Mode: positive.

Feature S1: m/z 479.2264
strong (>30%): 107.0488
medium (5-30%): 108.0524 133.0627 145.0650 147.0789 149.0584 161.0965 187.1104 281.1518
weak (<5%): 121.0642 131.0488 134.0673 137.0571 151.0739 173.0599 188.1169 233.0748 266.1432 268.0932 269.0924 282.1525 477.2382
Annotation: Tentatively OCC1OC(OC(CCc2ccc(O)cc2)CC(O)CCc2ccc(O)cc2)C(O)C(O)C1O or a related isomer (C25H34O9, [M+H]+). It comes off at 3.6 min.
Candidates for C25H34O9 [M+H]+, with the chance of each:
  OCC1OC(OC(CCc2ccc(O)cc2)CC(O)CCc2ccc(O)cc2)C(O)C(O)C1O, p=59%
  OCC1OC(OC(CCCCc2ccc(O)c(O)c2)CCc2ccc(O)cc2)C(O)C(O)C1O, p=5%
  other, p=36%
Peak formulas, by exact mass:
  107.0488 = C7H7O+
  121.0642 = C8H9O+
  131.0488 = C9H7O+
  145.0650 = C10H9O+
  147.0789 = C10H11O+
  149.0584 = C9H9O2+
  161.0965 = C11H13O+
  187.1104 = C13H15O+
  281.1518 = C19H21O2+

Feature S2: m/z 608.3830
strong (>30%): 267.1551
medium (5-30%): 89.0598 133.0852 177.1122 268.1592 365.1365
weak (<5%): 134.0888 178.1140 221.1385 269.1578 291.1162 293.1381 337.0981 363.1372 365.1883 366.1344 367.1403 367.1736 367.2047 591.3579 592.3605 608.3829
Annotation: Tentative composition C26H58NO14+. Some main peaks are unassigned, so the spectrum may be mixed. It comes off at 3.4 min.

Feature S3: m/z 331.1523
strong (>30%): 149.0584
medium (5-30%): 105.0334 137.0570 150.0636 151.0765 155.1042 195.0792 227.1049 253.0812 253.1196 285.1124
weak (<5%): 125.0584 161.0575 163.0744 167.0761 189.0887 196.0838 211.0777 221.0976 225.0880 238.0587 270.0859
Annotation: Likely calcium adduct ion: CaC14H29NO3S+. It comes off at 3.3 min.

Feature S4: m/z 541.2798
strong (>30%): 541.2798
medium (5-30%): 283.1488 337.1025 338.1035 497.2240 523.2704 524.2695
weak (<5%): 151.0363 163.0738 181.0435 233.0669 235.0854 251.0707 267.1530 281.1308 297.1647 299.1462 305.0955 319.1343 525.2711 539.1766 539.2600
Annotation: Losses from the precursor: H2O to 523.2704. Ranked ion formulas (unconfirmed): C26H41N2O10+, score 0.09. It comes off at 3.1 min.

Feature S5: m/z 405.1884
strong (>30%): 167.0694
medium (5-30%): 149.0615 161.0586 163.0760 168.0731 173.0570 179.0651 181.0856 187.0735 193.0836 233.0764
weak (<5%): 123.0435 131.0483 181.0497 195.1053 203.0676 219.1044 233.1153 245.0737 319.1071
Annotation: C22H29O7+; most likely C22H28O7 as [M+H]+. No structure assigned. It comes off at 3.5 min.
Candidates, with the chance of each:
  5,5'-Dimethoxysecoisolariciresinol, COc1cc(CC(CO)C(CO)Cc2cc(OC)c(O)c(OC)c2)cc(OC)c1O as [M+H-H2O]+, p=14%
  COc1cc(CCC(=O)CC(O)CCc2cc(OC)c(O)c(OC)c2)ccc1O as [M+H]+, p=7%
  COc1cc(CCC2CC(O)CC(c3cc(OC)c(O)c(OC)c3)O2)ccc1O as [M+H]+, p=5%
  other, p=74%
Peak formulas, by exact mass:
  149.0615 = C9H9O2+
  161.0586 = C10H9O2+
  163.0760 = C10H11O2+
  167.0694 = C9H11O3+
  181.0497 = C9H9O4+
  181.0856 = C10H13O3+

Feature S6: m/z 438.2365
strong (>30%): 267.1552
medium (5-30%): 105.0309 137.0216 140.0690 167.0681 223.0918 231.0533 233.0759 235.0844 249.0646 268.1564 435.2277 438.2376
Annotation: Tentative composition C20H32N5O6+. This ion alone may not settle the call. It comes off at 3.1 min.
Peak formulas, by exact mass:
  105.0309 = C2H5N2O3+
  167.0681 = C4H11N2O5+
  223.0918 = C7H15N2O6+
  233.0759 = C8H13N2O6+
  249.0646 = C10H9N4O4+
  267.1552 = C10H23N2O6+
  438.2376 = precursor

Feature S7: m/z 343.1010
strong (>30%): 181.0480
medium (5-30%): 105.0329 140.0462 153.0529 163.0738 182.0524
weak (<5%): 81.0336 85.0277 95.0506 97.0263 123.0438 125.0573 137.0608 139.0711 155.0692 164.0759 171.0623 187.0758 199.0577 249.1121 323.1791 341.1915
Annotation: Tentatively COc1cc(C(=O)OCC2OC(O)C(O)C(O)C2O)cc(OC)c1O or a related isomer (C15H20O10, [M+H-H2O]+). It comes off at 3.3 min.
Candidates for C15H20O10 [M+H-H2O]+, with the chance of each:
  COc1cc(C(=O)OCC2OC(O)C(O)C(O)C2O)cc(OC)c1O, p=42%
  Benzoic acid + 1O, 2MeO, O-Hex, COc1cc(C(=O)OC2OC(CO)C(O)C(O)C2O)cc(OC)c1O, p=8%
  COc1cc(C(=O)OC2C(O)OC(CO)C(O)C2O)cc(OC)c1O, p=3%
  COc1cc(C(=O)OC2C(O)C(O)OC(CO)C2O)cc(OC)c1O (in silico), p=3%
  other, p=44%
Peak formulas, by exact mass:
  105.0329 = C7H5O+
  163.0738 = C10H11O2+
  181.0480 = C9H9O4+

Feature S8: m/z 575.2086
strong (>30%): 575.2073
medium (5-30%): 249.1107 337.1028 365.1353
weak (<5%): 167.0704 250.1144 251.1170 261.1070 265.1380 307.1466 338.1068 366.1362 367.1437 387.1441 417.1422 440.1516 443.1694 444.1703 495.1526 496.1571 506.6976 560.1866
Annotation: Likely Lyoniside, COc1cc(C2c3c(cc(OC)c(O)c3OC)CC(CO)C2COC2OCC(O)C(O)C2O)cc(OC)c1O or a close isomer (C27H36O12, [M+Na]+). It comes off at 3.3 min.
Candidates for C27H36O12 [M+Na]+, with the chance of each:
  Lyoniside, COc1cc(C2c3c(cc(OC)c(O)c3OC)CC(CO)C2COC2OCC(O)C(O)C2O)cc(OC)c1O, p=42%
  other, p=58%
Peak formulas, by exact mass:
  167.0704 = C9H11O3+
  337.1028 = C18H18NaO5+
  365.1353 = C20H22NaO5+
  367.1437 = C18H23O8+
  443.1694 = C22H28NaO8+
  575.2073 = precursor

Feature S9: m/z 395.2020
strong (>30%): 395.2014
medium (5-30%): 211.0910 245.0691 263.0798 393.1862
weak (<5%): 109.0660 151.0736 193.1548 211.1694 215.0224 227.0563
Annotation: Tentative composition C19H32NaO7+. It comes off at 3.6 min.

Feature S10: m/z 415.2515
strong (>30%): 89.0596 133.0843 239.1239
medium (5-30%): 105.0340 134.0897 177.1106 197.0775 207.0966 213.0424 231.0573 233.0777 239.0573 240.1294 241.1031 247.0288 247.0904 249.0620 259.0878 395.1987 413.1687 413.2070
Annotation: Composition C18H39O10+; not identified further. Some main peaks are unassigned, so the spectrum may be mixed. It comes off at 3.0 min.

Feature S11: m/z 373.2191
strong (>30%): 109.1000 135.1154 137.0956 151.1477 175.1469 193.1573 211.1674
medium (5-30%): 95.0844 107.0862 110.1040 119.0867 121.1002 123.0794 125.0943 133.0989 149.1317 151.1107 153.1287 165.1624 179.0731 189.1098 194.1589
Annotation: C19H33O7+; most likely C19H32O7 as [M+H]+. No structure assigned. Class: Fatty Acyls. It comes off at 3.6 min.
Candidates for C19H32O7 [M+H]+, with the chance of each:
  CC1=CC(=O)CC(C)(C)C1CCC(C)OC1OC(CO)C(O)C(O)C1O, p=12%
  other, p=88%
Peak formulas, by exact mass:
  95.0844 = C7H11+
  107.0862 = C8H11+
  109.1000 = C8H13+
  119.0867 = C9H11+
  121.1002 = C9H13+
  123.0794 = C8H11O+
  135.1154 = C10H15+
  137.0956 = C9H13O+
  149.1317 = C11H17+
  151.1107 = C10H15O+
  151.1477 = C11H19+
  153.1287 = C10H17O+
  165.1624 = C12H21+
  175.1469 = C13H19+
  193.1573 = C13H21O+
  211.1674 = C13H23O2+

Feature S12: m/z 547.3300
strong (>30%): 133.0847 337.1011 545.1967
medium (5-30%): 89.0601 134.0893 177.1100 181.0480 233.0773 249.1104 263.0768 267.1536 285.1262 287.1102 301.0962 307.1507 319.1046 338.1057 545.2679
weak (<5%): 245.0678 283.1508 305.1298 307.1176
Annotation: [M+H]+ of C24H50O13, probably dodecaethylene glycol, OCCOCCOCCOCCOCCOCCOCCOCCOCCOCCOCCOCCO. It comes off at 3.3 min.

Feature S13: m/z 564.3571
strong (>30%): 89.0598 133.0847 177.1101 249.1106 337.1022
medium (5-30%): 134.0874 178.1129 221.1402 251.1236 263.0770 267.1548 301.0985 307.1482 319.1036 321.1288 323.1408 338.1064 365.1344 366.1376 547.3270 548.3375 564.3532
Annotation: [M+NH4]+ of C24H50O13, probably dodecaethylene glycol, OCCOCCOCCOCCOCCOCCOCCOCCOCCOCCOCCOCCO. Class: Organooxygen compounds. It comes off at 3.3 min.
Candidates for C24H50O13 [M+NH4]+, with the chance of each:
  dodecaethylene glycol, OCCOCCOCCOCCOCCOCCOCCOCCOCCOCCOCCOCCO, p=83%
  other, p=17%
Peak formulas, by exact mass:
  89.0598 = C4H9O2+ from *CCOCCO
  133.0847 = C6H13O3+ from *CCOCCOCCO
  221.1402 = C10H21O5+ from *CCOCCOCCOCCOCCO
  249.1106 = C14H17O4+
  263.0770 = C10H15O8+
  337.1022 = C9H21O13+
  547.3270 = C24H51O13+

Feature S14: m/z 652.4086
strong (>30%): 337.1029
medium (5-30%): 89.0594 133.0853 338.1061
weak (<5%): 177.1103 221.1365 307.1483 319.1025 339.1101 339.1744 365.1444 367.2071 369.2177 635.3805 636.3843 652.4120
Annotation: Tentative composition C28H62NO15+. It comes off at 3.5 min.

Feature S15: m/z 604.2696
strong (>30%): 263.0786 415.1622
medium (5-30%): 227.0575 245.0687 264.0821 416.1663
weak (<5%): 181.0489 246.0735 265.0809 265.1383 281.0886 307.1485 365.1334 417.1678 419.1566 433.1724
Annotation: C30H39N5NaO7+; most likely C30H39N5O7 as [M+Na]+. No structure assigned. This ion alone may not settle the call. It comes off at 3.5 min.

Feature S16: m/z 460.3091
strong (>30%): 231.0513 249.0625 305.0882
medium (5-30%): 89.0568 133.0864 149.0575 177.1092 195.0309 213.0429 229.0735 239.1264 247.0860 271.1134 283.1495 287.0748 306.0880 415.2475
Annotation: Tentative composition C20H46NO10+. A better scan would help confirm this. Some main peaks are unassigned, so the spectrum may be mixed. It comes off at 3.0 min.

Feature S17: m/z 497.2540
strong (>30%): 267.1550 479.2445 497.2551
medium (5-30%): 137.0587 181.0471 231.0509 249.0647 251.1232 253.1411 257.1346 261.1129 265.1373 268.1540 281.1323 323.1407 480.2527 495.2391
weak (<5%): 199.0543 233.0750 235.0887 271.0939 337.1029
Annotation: Losses from the precursor: H2O to 479.2445. Ranked ion formulas (unconfirmed): C24H37N2O9+, score 0.08. It comes off at 3.1 min.

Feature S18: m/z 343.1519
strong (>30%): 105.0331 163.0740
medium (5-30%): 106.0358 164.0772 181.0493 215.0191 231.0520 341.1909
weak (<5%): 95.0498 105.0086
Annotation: Tentatively Di(propylene glycol) dibenzoate, CC(COCC(C)OC(=O)c1ccccc1)OC(=O)c1ccccc1 (C20H22O5, [M+H]+). Class: Benzene and substituted derivatives. It comes off at 3.0 min.
Candidates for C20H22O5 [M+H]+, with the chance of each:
  Di(propylene glycol) dibenzoate, CC(COCC(C)OC(=O)c1ccccc1)OC(=O)c1ccccc1, p=60%
  2-(2-benzoyloxypropoxy)propyl benzoate, CC(COC(=O)c1ccccc1)OCC(C)OC(=O)c1ccccc1, p=11%
  3-(3-benzoyloxypropoxy)propyl benzoate, O=C(OCCCOCCCOC(=O)c1ccccc1)c1ccccc1, p=10%
  2-(1-benzoyloxypropan-2-yloxy)propyl benzoate, CC(COC(=O)c1ccccc1)OC(C)COC(=O)c1ccccc1, p=9%
  other, p=10%
Peak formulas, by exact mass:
  105.0331 = C7H5O+
  163.0740 = C10H11O2+
  181.0493 = C9H9O4+

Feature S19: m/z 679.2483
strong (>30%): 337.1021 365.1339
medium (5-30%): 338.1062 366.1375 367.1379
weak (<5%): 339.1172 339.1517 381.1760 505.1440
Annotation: Ranked ion formulas (unconfirmed): C29H43O18+, score 0.27. It comes off at 3.0 min.

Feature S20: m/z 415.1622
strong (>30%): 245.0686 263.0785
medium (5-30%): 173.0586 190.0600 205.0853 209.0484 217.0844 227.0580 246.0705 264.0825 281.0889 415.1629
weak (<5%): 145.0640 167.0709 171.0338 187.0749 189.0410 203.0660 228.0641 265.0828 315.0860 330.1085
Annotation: Reads as metal adduct ion. It comes off at 3.5 min.

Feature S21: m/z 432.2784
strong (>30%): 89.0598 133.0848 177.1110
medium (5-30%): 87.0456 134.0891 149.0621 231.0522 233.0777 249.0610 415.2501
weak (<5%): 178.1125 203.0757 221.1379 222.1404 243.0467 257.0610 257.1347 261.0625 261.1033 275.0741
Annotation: [M+NH4]+ of C18H38O10, probably Nonaethylene glycol, OCCOCCOCCOCCOCCOCCOCCOCCOCCO. Class: Organooxygen compounds. It comes off at 3.0 min.
Candidates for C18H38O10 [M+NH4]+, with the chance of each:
  Nonaethylene glycol, OCCOCCOCCOCCOCCOCCOCCOCCOCCO, p=85%
  other, p=15%
Peak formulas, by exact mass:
  87.0456 = C4H7O2+
  89.0598 = C4H9O2+ from *CCOCCO
  133.0848 = C6H13O3+ from *CCOCCOCCO
  177.1110 = C8H17O4+ from *CCOCCOCCOCCO
  221.1379 = C10H21O5+ from *CCOCCOCCOCCOCCO
  415.2501 = C18H39O10+

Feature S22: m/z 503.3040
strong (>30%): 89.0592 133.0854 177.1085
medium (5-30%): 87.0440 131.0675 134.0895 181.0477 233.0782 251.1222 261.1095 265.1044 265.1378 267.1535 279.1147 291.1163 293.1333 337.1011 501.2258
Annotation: [M+H]+ of C22H46O12, probably undecaethylene glycol, OCCOCCOCCOCCOCCOCCOCCOCCOCCOCCOCCO. Class: Organooxygen compounds. A better scan would help confirm this. It comes off at 3.2 min.
Candidates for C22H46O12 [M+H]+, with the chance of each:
  undecaethylene glycol, OCCOCCOCCOCCOCCOCCOCCOCCOCCOCCOCCO, p=77%
  other, p=23%
Peak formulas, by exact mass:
  87.0440 = C4H7O2+
  89.0592 = C4H9O2+ from *CCOCCO
  133.0854 = C6H13O3+ from *CCOCCOCCO
  181.0477 = C9H9O4+

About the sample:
Source: Homo sapiens
Mass spectrometer: maXis
Study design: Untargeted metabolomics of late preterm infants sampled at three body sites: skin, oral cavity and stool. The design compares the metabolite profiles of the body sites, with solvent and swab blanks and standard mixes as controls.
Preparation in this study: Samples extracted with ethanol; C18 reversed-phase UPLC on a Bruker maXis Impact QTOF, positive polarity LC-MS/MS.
Clinical group: healthy late preterm infant
Method: C18 RP-UPLC maXis Impact positive mode
Material: skin swab
Repository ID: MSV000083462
